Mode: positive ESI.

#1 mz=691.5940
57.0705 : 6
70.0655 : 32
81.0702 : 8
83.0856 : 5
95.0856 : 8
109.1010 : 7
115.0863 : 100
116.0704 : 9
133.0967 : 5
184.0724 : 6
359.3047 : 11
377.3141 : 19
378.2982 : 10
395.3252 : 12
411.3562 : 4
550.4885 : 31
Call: [M+H]+ of C42H78N2O5; a weak lead is CCCCCC=CCC=CCCCCCCCCCC(=O)OC(CCCCCCCC)CCCCCCCC(=O)NC(CCCN)C(=O)O or something close to it. Confidence 0.53. It comes off at 21.5 min.
Peaks:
- 57.0705 = C4H9+
- 70.0655 = C4H8N+
- 81.0702 = C6H9+
- 83.0856 = C6H11+
- 95.0856 = C7H11+
- 109.1010 = C8H13+
- 115.0863 = C5H11N2O+
- 116.0704 = C5H10NO2+
- 133.0967 = C5H13N2O2+
- 359.3047 = C23H39N2O+
- 377.3141 = C23H41N2O2+
- 378.2982 = C23H40NO3+
- 395.3252 = C23H43N2O3+
- 411.3562 = C24H47N2O3+

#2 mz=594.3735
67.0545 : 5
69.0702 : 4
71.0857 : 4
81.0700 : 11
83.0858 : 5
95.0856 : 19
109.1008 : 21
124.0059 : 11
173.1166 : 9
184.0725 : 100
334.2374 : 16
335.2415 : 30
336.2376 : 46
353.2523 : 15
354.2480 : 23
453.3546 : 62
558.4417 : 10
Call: Tentative composition C29H57NO9P+. Class: Glycerophospholipids. Confidence 0.78. It comes off at 21.5 min.
Peaks:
- 67.0545 = C5H7+
- 69.0702 = C5H9+
- 71.0857 = C5H11+
- 81.0700 = C6H9+
- 83.0858 = C6H11+
- 95.0856 = C7H11+
- 109.1008 = C8H13+
- 173.1166 = C9H17O3+
- 184.0725 = C5H15NO4P+
- 335.2415 = C17H35O6+
- 336.2376 = C16H34NO6+

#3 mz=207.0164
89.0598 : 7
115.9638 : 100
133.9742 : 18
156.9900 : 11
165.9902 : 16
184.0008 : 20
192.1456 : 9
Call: Likely inorganic or metal-containing ion. Confidence 0.80. It comes off at 21.5 min.

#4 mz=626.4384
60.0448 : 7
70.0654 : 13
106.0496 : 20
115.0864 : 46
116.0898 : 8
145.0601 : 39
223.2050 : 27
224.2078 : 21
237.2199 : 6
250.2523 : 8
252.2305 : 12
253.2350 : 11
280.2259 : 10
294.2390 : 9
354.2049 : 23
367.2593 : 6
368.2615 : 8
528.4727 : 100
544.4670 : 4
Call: Likely formula C33H65NO6S ([M+Na]+, ion C33H65NNaO6S+). Class: Fatty Acyls. A better scan would help confirm this. Confidence 0.82. It comes off at 21.6 min.
Peaks:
- 60.0448 = C2H6NO+
- 70.0654 = C4H8N+
- 106.0496 = C3H8NO3+
- 223.2050 = C15H27O+
- 237.2199 = C16H29O+
- 250.2523 = C17H32N+
- 280.2259 = C17H30NO2+
- 294.2390 = C16H33NNaO2+
- 368.2615 = C21H38NO2S+
- 528.4727 = C33H63NNaO2+ (H2O4S lost)
- 544.4670 = C33H63NNaO3+ (H2O3S lost)
Possible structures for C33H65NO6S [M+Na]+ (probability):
- CC(C)CCCCCCCCCC=CC(O)C(CS(=O)(=O)O)NC(=O)C(O)CCCCCCCCCCCC(C)C (in silico) 0.14
- CCCCCCCCCCCCC=CC(O)C(CS(=O)(=O)O)NC(=O)C(O)CCCCCCCCCCCCCC 0.03
- other 0.83

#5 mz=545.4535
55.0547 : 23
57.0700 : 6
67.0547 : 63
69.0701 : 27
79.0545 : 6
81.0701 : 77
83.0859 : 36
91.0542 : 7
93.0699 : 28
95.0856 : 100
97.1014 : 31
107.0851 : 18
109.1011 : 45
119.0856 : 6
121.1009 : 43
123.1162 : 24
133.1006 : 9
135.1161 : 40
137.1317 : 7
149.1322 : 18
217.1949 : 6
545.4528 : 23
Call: Tentative composition C35H61O4+. Confidence 0.70. It comes off at 21.6 min.
Peaks:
- 55.0547 = C4H7+
- 57.0700 = C4H9+
- 67.0547 = C5H7+
- 69.0701 = C5H9+
- 79.0545 = C6H7+
- 81.0701 = C6H9+
- 83.0859 = C6H11+
- 91.0542 = C7H7+
- 93.0699 = C7H9+
- 95.0856 = C7H11+
- 97.1014 = C7H13+
- 107.0851 = C8H11+
- 109.1011 = C8H13+
- 119.0856 = C9H11+
- 121.1009 = C9H13+
- 123.1162 = C9H15+
- 133.1006 = C10H13+
- 135.1161 = C10H15+
- 137.1317 = C10H17+
- 149.1322 = C11H17+
- 217.1949 = C16H25+
- 545.4528 = C35H61O4+ (precursor)

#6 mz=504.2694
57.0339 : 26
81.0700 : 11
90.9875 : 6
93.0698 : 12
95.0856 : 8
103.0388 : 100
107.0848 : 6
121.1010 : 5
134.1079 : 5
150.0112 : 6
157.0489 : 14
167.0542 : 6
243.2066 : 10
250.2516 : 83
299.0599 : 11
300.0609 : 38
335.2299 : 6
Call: Tentative composition C24H43NO8P+. Confidence 0.58. It comes off at 21.6 min.
Peaks:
- 57.0339 = C3H5O+
- 81.0700 = C6H9+
- 93.0698 = C7H9+
- 95.0856 = C7H11+
- 103.0388 = C4H7O3+
- 107.0848 = C8H11+
- 121.1010 = C9H13+
- 157.0489 = C7H9O4+
- 250.2516 = C17H32N+
Possible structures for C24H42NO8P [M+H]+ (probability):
- CCCCCC=CCC=CCC=CCCCCC(=O)OC(COC=O)COP(=O)(O)OCCN (in silico) 0.06
- CCCCCC=CCC=CCC=CCCCCC(=O)OCC(COP(=O)(O)OCCN)OC=O (in silico) 0.05
- other 0.89

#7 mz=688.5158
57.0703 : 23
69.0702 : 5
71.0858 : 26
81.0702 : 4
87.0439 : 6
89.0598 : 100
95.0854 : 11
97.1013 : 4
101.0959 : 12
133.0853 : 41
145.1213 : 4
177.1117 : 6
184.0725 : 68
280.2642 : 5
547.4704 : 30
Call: Small ions: 133.0853 C6H13O3+, 101.0959 C6H13O+, 95.0854 C7H11+, 89.0598 C4H9O2+, 87.0439 C4H7O2+, 71.0858 C5H11+, 69.0702 C5H9+, 57.0703 C4H9+. No confident formula. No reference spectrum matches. It comes off at 21.6 min.

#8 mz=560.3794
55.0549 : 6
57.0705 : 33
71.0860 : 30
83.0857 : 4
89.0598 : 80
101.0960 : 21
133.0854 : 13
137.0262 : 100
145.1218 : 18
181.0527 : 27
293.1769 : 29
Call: Likely formula C26H54O9S ([M+NH4]+, ion C26H58NO9S+). Confidence 0.78. It comes off at 21.6 min.
Peaks:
- 55.0549 = C4H7+
- 57.0705 = C4H9+
- 71.0860 = C5H11+
- 83.0857 = C6H11+
- 89.0598 = C4H9O2+
- 101.0960 = C6H13O+
- 133.0854 = C6H13O3+
- 137.0262 = C4H9O3S+
- 145.1218 = C8H17O2+
- 181.0527 = C6H13O4S+
- 293.1769 = C14H29O4S+

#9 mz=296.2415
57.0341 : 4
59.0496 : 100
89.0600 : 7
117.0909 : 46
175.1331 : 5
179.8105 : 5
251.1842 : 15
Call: Likely formula C14H30O5 ([M+NH4]+, ion C14H34NO5+). Confidence 0.71. It comes off at 21.6 min.
Peaks:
- 57.0341 = C3H5O+
- 59.0496 = C3H7O+
- 89.0600 = C4H9O2+
- 117.0909 = C6H13O2+
- 251.1842 = C12H27O5+ (C2H7N lost)
Possible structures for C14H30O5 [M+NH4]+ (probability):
- CCOCC(C)OCC(C)OCC(C)OCC(C)O 0.27
- 2-[2-[2-(2-ethoxypropoxy)propoxy]propoxy]propan-1-ol, CCOC(C)COC(C)COC(C)COC(C)CO 0.08
- CCOCCCOCCCOCCCOCCCO (in silico) 0.03
- other 0.62

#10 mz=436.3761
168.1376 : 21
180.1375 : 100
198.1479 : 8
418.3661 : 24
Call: Probably Cer 27:3;O2, C27H49NO3, as [M+H]+. Confidence 0.80. It comes off at 21.6 min.
Peaks:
- 168.1376 = C10H18NO+
- 180.1375 = C11H18NO+
- 198.1479 = C11H20NO2+
- 418.3661 = C27H48NO2+ (H2O lost)

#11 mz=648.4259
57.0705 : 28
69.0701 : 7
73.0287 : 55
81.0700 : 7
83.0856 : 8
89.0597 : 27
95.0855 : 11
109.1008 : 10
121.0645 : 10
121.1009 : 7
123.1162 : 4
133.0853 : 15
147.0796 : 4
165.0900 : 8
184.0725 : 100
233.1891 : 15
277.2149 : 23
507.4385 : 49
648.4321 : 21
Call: Small ions: 121.1009 C9H13+, 121.0645 C8H9O+, 109.1008 C8H13+, 95.0855 C7H11+, 89.0597 C4H9O2+, 83.0856 C6H11+, 81.0700 C6H9+, 73.0287 C3H5O2+, 69.0701 C5H9+. No confident formula. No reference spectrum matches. It comes off at 21.7 min.

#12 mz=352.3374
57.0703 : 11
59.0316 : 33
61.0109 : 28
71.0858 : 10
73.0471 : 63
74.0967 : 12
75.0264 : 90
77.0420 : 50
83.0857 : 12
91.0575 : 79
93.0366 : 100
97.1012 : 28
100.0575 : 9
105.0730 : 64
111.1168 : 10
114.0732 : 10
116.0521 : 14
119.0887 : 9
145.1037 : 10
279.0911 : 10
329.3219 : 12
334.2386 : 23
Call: Small ions: 111.1168 C8H15+, 97.1012 C7H13+, 83.0857 C6H11+, 74.0967 C4H12N+, 71.0858 C5H11+, 57.0703 C4H9+. No confident formula. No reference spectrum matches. It comes off at 21.7 min.

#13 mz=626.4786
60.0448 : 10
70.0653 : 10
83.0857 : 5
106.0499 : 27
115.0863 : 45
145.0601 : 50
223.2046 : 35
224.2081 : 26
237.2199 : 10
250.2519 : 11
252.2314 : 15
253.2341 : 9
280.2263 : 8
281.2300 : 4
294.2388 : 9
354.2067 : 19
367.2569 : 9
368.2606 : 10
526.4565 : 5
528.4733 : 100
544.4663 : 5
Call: Likely formula C35H64N2O7 ([M+H]+, ion C35H65N2O7+). Class: Carboxylic acids and derivatives. The selected precursor is its M+1 isotope peak. Confidence 0.91. It comes off at 21.7 min.

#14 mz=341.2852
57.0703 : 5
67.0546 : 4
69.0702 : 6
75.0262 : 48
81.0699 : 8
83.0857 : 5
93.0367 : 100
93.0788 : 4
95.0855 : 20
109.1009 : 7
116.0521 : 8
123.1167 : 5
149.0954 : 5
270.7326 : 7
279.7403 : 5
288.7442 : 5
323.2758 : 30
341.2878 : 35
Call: Precursor loses H2O to 323.2758. Formula candidates: C21H41OS+ (score 0.73, explains 76%). Under C21H41OS+: fragments: 323.2758 C21H39S+, 123.1167 C9H15+, 109.1009 C8H13+, 95.0855 C7H11+, 93.0367 C3H9OS+, 83.0857 C6H11+, 81.0699 C6H9+, 75.0262 C3H7S+, 69.0702 C5H9+, 67.0546 C5H7+, 57.0703 C4H9+. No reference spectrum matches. It comes off at 21.8 min.

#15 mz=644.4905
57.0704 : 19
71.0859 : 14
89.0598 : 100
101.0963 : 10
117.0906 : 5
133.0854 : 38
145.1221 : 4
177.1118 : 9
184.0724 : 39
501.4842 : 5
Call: Small ions: 133.0854 C6H13O3+, 101.0963 C6H13O+, 89.0598 C4H9O2+, 71.0859 C5H11+, 57.0704 C4H9+. No confident formula. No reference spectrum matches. It comes off at 21.8 min.

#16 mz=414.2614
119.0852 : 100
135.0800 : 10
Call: Tentative composition C25H36NO4+. Confidence 0.74. It comes off at 21.8 min.
Peaks:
- 119.0852 = C9H11+
- 135.0800 = C9H11O+

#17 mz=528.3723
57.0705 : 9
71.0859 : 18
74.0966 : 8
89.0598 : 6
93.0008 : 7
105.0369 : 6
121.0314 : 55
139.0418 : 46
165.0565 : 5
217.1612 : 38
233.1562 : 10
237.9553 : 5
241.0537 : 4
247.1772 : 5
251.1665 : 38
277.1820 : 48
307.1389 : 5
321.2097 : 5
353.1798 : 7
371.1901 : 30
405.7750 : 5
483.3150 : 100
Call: Tentative composition C26H58NO5S2+. Confidence 0.61. It comes off at 21.8 min.
Peaks:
- 57.0705 = C4H9+
- 71.0859 = C5H11+
- 93.0008 = C2H5O2S+
- 105.0369 = C4H9OS+
- 121.0314 = C4H9O2S+
- 139.0418 = C4H11O3S+
- 217.1612 = C12H25OS+
- 233.1562 = C12H25O2S+
- 251.1665 = C12H27O3S+
- 277.1820 = C14H29O3S+
- 321.2097 = C16H33O4S+
- 371.1901 = C16H35O5S2+
- 483.3150 = C24H51O5S2+ (C2H7N lost)
Possible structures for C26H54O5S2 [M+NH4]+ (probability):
- CCCCCCCCCCS(=O)CCOCCOCCS(=O)(=O)CCCCCCCCCC (in silico) 0.19
- other 0.81

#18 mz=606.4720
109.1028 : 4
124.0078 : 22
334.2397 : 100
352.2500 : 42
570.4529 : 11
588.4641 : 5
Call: Likely formula C33H67NO6S ([M+H]+, ion C33H68NO6S+). Class: Fatty Acyls. Confidence 0.86. It comes off at 21.9 min.
Peaks:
- 334.2397 = C17H36NO3S+
- 352.2500 = C17H38NO4S+
- 570.4529 = C33H64NO4S+ (2 H2O lost)
- 588.4641 = C33H66NO5S+ (H2O lost)
Possible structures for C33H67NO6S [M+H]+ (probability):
- CC(C)CCCCCCCCCCCC(O)C(=O)NC(CS(=O)(=O)O)C(O)CCCCCCCCCCCC(C)C (in silico) 0.07
- CCCCCCCCCCCCCCC(O)C(=O)NC(CS(=O)(=O)O)C(O)CCCCCCCCCCCCCC 0.04
- other 0.89

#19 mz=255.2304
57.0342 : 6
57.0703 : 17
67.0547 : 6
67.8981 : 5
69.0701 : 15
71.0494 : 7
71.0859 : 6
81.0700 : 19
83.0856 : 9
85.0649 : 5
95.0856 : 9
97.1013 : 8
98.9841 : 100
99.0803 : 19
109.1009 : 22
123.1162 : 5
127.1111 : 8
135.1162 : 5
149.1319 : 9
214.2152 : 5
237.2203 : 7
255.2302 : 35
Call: The ion is C16H31O2+. It comes off at 21.9 min.

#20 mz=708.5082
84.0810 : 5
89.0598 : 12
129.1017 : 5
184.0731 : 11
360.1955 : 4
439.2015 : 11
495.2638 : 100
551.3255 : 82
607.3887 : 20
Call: Small ions: 89.0598 C4H9O2+. Formula candidates: C44H71NO4P+ (score 0.12, explains 72%). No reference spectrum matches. It comes off at 22.0 min.

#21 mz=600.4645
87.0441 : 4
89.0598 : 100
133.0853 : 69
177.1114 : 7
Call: Likely Polidocanol, CCCCCCCCCCCCOCCOCCOCCOCCOCCOCCOCCOCCOCCO or a close isomer (C30H62O10, [M+NH4]+). Class: Organooxygen compounds. Confidence 0.88. It comes off at 22.0 min.
Peaks:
- 87.0441 = C4H7O2+
- 89.0598 = C4H9O2+
- 133.0853 = C6H13O3+
- 177.1114 = C8H17O4+
Possible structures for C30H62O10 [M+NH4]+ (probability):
- Polidocanol, CCCCCCCCCCCCOCCOCCOCCOCCOCCOCCOCCOCCOCCO 0.88
- other 0.12

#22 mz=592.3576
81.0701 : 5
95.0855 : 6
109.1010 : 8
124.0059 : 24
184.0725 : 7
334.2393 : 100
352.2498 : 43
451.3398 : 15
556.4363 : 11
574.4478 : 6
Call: The ion is C29H55NO9P+. A better scan would help confirm this. It comes off at 22.0 min.

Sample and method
Sample origin: Exiguobacterium oxidotolerans
Acquired on: Q Exactive Plus
Preparation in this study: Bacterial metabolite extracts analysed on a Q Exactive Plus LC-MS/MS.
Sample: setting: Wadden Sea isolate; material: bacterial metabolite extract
Dataset: microbeMASST submission MPI Bremen
